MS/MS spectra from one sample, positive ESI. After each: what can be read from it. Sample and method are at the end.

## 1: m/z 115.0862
{"mz_values": [56.050,58.065,87.092,115.087], "intensity_values": [3,21,14,100], "label": ["C3H6N+","C3H8N+","C4H11N2+","C5H11N2O+ (precursor)"]}
Call: [M+H]+ of C5H10N2O; best candidate, uncertain: 1,3-Dimethyl-2-imidazolidinone, CN1CCN(C)C1=O. Retention time: 661 s.
Candidates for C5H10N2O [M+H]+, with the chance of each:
1,3-Dimethyl-2-imidazolidinone, CN1CCN(C)C1=O, p=68%
1-methylpiperazin-2-one, CN1CCNCC1=O, p=7%
something else, p=25%

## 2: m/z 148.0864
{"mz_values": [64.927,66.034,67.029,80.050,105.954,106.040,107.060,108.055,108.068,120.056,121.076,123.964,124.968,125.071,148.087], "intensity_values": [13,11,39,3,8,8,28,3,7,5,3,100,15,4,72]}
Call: Best ion formula, uncertain: C8H10N3+. Retention time: 658 s.

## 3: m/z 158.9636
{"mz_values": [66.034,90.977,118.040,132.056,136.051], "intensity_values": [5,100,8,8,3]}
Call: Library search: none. Formula: undetermined. Retention time: 654 s.

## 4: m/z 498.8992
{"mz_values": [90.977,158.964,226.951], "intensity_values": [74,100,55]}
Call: Likely salt cluster ion: C7H3O10F6Na6+. Retention time: 659 s.

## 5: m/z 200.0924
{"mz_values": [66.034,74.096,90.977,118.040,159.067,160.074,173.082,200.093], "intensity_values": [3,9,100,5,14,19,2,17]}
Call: Ion formula C10H10N5+; adduct and structure open. This scan alone may not settle the call. Some main peaks are unassigned, so the spectrum may be mixed. Retention time: 652 s.

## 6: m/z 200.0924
{"mz_values": [66.034,74.096,81.045,90.977,100.075,118.040,119.060,132.056,133.064,136.051,158.071,159.066,160.074,172.087,173.082,177.077,200.093], "intensity_values": [3,10,3,100,3,21,2,15,9,13,4,70,69,2,12,3,81], "label": ["","","","","","C6H4N3+","","C7H6N3+","","","C9H8N3+","C8H7N4+","C8H8N4+•","","C9H9N4+","","C10H10N5+ (precursor)"]}
Call: Ion formula C10H10N5+; adduct and structure open. Retention time: 658 s.

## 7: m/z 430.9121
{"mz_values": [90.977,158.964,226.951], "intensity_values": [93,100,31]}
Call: Likely salt cluster ion: C6H6O12Na7+. Retention time: 659 s.

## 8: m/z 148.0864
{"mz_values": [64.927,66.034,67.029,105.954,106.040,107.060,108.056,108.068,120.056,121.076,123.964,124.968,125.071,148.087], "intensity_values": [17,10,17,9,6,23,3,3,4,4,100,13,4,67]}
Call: Best ion formula, uncertain: C8H10N3+. Retention time: 652 s.

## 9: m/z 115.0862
{"mz_values": [56.050,58.065,87.092,115.087], "intensity_values": [3,21,14,100], "label": ["C3H6N+","C3H8N+","C4H11N2+","C5H11N2O+ (precursor)"]}
Call: [M+H]+ of C5H10N2O; best candidate, uncertain: 1,3-Dimethyl-2-imidazolidinone, CN1CCN(C)C1=O. Retention time: 656 s.
Candidates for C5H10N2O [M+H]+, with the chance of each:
1,3-Dimethyl-2-imidazolidinone, CN1CCN(C)C1=O, p=68%
1-methylpiperazin-2-one, CN1CCNCC1=O, p=7%
something else, p=25%

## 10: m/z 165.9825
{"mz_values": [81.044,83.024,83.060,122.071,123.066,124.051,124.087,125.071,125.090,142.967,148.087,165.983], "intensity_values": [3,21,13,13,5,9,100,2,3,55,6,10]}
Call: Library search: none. Formula: undetermined. Retention time: 660 s.

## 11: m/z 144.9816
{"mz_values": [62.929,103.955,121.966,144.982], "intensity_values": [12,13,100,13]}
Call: Reads as inorganic or metal-containing ion. Retention time: 658 s.

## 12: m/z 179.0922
{"mz_values": [56.013,95.060,96.056,96.937,97.039,110.072,113.964,128.951,136.087,137.069,137.082,137.964,138.066,138.103,152.082,155.975,161.082,179.093], "intensity_values": [27,10,6,2,29,2,8,3,5,14,100,2,6,3,2,15,2,53], "label": ["C2H2NO+","C5H7N2+","C4H6N3+","","C4H5N2O+","","","","C7H10N3+","","C6H9N4+","","C6H8N3O+","","","","","C8H11N4O+ (precursor)"]}
Call: Best ion formula, uncertain: C8H11N4O+. Retention time: 656 s.

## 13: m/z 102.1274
{"mz_values": [58.065,59.061,60.045,61.048,72.081,74.096,102.128], "intensity_values": [4,2,17,1,2,13,100], "label": ["C3H8N+","","","","C4H10N+","C4H12N+","C6H16N+ (precursor)"]}
Call: Ion formula C6H16N+; adduct and structure open. Class: Organonitrogen compounds. Retention time: 655 s.

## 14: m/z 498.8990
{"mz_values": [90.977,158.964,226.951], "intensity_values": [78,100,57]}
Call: Likely salt cluster ion: C7H3O10F6Na6+. Retention time: 653 s.

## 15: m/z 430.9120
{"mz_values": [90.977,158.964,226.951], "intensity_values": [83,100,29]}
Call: Likely salt cluster ion: C6H6O12Na7+. Retention time: 653 s.

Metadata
Organism or sample type: Nasua nasua
Acquired on: Q Exactive
Preparation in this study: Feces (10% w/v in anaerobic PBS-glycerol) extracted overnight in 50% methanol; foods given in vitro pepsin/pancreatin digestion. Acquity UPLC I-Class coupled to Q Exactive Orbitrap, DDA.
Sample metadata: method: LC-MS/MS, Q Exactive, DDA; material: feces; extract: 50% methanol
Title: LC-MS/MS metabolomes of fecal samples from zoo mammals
